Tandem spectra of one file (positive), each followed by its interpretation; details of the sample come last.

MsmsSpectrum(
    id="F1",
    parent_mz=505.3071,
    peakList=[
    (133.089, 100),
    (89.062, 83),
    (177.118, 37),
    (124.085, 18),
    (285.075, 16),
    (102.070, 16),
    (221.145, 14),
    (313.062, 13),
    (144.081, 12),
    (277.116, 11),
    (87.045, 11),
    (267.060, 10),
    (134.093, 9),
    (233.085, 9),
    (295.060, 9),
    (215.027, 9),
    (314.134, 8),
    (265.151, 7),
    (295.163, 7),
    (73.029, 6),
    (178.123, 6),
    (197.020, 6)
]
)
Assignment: By mass alone: 87.045 C4H7O2+, 73.029 C3H5O2+. No formula scored well. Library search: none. Eluted at 3.9 min.

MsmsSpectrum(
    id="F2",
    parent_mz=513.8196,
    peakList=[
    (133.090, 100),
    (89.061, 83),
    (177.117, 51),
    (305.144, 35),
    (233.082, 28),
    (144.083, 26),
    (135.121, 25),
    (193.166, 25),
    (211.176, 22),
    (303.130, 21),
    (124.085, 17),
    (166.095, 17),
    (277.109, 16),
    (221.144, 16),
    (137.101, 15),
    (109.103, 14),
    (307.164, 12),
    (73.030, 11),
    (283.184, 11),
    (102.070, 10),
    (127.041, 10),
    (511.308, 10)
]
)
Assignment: By mass alone: 109.103 C8H13+, 89.061 C4H9O2+, 73.030 C3H5O2+. Possible markers: 89.061 (polyethylene glycol unit). No formula scored well. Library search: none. Eluted at 3.9 min.

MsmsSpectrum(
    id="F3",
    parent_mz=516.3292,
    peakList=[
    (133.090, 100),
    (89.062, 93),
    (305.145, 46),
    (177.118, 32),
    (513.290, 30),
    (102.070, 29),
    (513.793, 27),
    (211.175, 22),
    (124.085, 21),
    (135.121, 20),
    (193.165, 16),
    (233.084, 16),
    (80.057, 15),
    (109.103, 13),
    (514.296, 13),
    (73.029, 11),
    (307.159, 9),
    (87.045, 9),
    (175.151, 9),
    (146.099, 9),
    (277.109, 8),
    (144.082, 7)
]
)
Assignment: By mass alone: 109.103 C8H13+, 87.045 C4H7O2+, 73.029 C3H5O2+. No formula scored well. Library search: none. Eluted at 3.9 min.

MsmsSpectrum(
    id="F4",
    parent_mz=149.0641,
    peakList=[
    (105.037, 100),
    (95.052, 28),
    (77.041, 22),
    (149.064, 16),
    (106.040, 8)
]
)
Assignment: Ranked ion formulas (unconfirmed): C6H13O2S+ 0.22. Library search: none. Eluted at 4.0 min.

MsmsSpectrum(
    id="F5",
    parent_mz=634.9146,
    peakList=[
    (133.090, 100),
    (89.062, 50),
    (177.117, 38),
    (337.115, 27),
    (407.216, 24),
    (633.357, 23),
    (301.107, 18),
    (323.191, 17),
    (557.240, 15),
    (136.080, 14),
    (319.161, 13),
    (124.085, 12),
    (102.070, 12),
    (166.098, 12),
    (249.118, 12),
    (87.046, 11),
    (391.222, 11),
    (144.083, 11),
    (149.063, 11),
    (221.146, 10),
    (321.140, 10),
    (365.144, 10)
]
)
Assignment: By mass alone: 89.062 C4H9O2+, 87.046 C4H7O2+. Possible markers: 89.062 (polyethylene glycol unit). No formula scored well. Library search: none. Eluted at 4.2 min.

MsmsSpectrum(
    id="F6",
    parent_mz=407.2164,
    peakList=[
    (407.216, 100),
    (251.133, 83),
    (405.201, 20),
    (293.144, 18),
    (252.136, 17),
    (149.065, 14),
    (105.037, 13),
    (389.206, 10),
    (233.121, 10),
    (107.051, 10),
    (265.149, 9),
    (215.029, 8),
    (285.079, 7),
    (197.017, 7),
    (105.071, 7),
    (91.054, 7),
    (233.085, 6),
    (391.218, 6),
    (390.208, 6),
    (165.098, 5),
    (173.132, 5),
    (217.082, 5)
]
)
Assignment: Precursor loses H2O to 389.206. Ranked ion formulas (unconfirmed): C22H29F2N2O3+ 0.78. Top candidate: [M+H]+ of C22H28F2N2O3. If C22H29F2N2O3+: peaks explained: 389.206 C22H27F2N2O2+, 217.082 C14H11F2+, 173.132 C13H17+. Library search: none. Eluted at 4.2 min.

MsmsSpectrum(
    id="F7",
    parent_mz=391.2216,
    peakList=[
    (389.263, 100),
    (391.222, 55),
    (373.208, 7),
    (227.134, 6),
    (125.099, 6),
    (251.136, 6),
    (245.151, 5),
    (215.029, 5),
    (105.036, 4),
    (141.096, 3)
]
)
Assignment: Ion formula probably C19H32N2NaO5+. This ion alone may not settle the call. Much of the strong signal is not assigned to this ion. Eluted at 4.2 min.

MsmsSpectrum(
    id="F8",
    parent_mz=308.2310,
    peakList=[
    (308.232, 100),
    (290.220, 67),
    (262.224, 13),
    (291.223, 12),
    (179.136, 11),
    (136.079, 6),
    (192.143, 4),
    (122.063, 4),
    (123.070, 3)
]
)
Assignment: Precursor loses H2O to 290.220, CH2O2 to 262.224. Ranked ion formulas (unconfirmed): C17H30N3O2+ 0.33. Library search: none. Eluted at 4.2 min.

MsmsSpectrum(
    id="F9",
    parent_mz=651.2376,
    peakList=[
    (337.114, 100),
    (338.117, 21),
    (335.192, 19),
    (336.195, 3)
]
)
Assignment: Ion formula probably C34H36N4NaO8+. Eluted at 4.4 min.

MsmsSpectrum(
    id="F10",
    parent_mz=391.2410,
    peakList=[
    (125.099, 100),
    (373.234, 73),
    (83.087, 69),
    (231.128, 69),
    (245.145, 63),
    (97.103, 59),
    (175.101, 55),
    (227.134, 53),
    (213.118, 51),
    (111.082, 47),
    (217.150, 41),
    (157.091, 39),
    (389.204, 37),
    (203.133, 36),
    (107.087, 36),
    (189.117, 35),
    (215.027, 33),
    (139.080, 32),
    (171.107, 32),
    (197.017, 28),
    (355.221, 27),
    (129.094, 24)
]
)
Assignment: Precursor loses H2O to 373.234, 2 H2O to 355.221. By mass alone: 107.087 C8H11+, 97.103 C7H13+, 83.087 C6H11+. No formula scored well. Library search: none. Eluted at 4.4 min.

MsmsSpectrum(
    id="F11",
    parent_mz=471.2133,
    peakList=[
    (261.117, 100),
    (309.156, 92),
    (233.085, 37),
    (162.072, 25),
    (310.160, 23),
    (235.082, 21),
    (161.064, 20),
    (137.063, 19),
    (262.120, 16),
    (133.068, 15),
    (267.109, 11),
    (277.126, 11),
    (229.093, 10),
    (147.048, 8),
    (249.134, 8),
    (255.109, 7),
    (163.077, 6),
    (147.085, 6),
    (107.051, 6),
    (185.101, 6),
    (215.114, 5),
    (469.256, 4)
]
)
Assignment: Ion formula probably C23H32N2NaO7+. This ion alone may not settle the call. Eluted at 4.5 min.
Assigned peaks: 215.114 = C11H16N2NaO+; 249.134 = C11H21O6+; 255.109 = C13H16N2NaO2+; 267.109 = C14H16N2NaO2+; 309.156 = C17H22N2NaO2+

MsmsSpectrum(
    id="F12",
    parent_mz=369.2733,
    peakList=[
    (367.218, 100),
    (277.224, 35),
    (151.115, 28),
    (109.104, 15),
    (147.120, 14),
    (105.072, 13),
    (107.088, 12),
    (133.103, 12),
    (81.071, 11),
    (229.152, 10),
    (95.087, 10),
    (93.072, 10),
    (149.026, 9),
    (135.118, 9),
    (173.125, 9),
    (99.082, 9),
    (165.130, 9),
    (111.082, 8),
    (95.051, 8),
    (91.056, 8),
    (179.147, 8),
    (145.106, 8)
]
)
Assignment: By mass alone: 135.118 C10H15+, 99.082 C6H11O+, 95.087 C7H11+, 81.071 C6H9+. No formula scored well. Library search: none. Eluted at 4.5 min.

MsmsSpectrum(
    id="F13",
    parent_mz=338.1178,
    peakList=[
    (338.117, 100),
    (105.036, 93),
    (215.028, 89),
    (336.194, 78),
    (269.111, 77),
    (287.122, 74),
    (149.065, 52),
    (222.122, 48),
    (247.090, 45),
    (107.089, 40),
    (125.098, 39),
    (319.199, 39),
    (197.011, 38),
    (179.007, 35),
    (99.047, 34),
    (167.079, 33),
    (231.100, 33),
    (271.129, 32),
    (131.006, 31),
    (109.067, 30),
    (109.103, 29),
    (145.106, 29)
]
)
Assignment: By mass alone: 125.098 C8H13O+, 109.103 C8H13+. No formula scored well. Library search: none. Eluted at 4.5 min.

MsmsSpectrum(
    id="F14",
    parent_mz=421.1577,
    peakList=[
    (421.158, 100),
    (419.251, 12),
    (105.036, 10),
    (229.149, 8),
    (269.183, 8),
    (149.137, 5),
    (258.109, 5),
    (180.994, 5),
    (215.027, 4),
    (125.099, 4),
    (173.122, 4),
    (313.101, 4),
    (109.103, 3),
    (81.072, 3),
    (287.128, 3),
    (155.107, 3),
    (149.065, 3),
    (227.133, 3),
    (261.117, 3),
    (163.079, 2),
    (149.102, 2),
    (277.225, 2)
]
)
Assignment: Ion formula probably C23H26NaO6+. This ion alone may not settle the call. Eluted at 4.5 min.

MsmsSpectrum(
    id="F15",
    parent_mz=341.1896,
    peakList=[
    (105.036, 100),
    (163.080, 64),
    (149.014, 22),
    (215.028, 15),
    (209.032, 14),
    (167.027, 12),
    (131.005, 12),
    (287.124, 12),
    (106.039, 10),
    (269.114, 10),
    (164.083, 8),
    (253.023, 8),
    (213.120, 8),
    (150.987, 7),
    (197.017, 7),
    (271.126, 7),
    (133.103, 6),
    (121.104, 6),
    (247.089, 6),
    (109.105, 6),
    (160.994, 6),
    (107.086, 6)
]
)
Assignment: By mass alone: 107.086 C8H11+. Ranked ion formulas (unconfirmed): C17H29N2O3S+ 0.08. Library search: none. Eluted at 4.5 min.

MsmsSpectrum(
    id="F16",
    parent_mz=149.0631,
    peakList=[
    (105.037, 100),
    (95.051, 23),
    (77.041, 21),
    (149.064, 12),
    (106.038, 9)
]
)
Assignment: Ranked ion formulas (unconfirmed): C6H13O2S+ 0.53. If C6H13O2S+: fragment formulas: 105.037 C4H9OS+, 95.051 C6H7O+. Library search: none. Eluted at 4.6 min.

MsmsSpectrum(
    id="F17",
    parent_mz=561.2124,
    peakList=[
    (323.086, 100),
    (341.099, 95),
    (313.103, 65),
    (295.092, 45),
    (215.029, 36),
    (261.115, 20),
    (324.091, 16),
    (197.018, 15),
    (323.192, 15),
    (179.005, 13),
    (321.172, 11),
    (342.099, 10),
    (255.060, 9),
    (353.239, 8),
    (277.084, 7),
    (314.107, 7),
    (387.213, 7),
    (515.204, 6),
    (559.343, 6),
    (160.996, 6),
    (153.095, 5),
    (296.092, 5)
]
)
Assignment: Ranked ion formulas (unconfirmed): C27H33N2O11+ 0.13. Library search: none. Eluted at 4.7 min.

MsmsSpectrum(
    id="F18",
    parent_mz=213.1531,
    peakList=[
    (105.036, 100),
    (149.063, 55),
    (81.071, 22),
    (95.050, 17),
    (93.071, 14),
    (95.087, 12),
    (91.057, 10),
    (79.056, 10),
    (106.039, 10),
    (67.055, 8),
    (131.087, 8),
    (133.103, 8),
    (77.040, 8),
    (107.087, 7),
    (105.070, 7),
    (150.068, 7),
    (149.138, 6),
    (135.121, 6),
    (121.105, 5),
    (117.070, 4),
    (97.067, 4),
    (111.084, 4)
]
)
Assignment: No formula scored well. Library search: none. Eluted at 4.7 min.

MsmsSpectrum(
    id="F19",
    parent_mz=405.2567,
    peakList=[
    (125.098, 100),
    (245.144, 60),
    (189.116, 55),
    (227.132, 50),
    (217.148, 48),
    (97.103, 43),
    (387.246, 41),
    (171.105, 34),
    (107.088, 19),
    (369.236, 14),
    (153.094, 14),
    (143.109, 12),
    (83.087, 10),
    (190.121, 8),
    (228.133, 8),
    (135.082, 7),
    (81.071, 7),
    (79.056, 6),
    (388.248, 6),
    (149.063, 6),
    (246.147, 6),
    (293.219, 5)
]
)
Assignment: Precursor loses H2O to 387.246, 2 H2O to 369.236. By mass alone: 107.088 C8H11+, 97.103 C7H13+, 83.087 C6H11+, 81.071 C6H9+. No formula scored well. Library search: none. Eluted at 4.7 min.

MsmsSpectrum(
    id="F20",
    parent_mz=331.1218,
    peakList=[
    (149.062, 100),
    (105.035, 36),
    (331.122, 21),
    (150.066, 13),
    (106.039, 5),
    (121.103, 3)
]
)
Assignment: Likely formula C18H18O6 ([M+H]+, ion C18H19O6+). Much of the strong signal is not assigned to this ion. Eluted at 4.8 min.

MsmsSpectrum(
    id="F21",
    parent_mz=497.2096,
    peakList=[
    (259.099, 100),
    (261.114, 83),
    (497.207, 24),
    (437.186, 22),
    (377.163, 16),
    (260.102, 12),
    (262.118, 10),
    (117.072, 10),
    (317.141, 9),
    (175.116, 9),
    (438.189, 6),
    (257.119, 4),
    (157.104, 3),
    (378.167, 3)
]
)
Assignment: Precursor loses C2H4O2 to 437.186. Ranked ion formulas (unconfirmed): C27H33N2O5S+ 0.09. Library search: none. Eluted at 4.8 min.

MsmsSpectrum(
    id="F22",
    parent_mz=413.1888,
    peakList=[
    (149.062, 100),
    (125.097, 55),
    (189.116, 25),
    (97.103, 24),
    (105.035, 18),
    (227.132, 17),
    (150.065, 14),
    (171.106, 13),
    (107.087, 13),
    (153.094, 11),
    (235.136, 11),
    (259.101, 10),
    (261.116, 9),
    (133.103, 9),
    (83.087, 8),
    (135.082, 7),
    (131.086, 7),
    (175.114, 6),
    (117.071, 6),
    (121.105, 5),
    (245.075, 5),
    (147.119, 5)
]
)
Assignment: By mass alone: 107.087 C8H11+, 97.103 C7H13+, 83.087 C6H11+. No formula scored well. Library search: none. Eluted at 4.8 min.

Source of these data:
Source: Homo sapiens
Mass spectrometer: maXis
Preparation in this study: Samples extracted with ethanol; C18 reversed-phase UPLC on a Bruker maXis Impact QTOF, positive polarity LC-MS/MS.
Method: C18 RP-UPLC maXis Impact positive mode
Clinical group: healthy late preterm infant
Material: oral cavity swab
Repository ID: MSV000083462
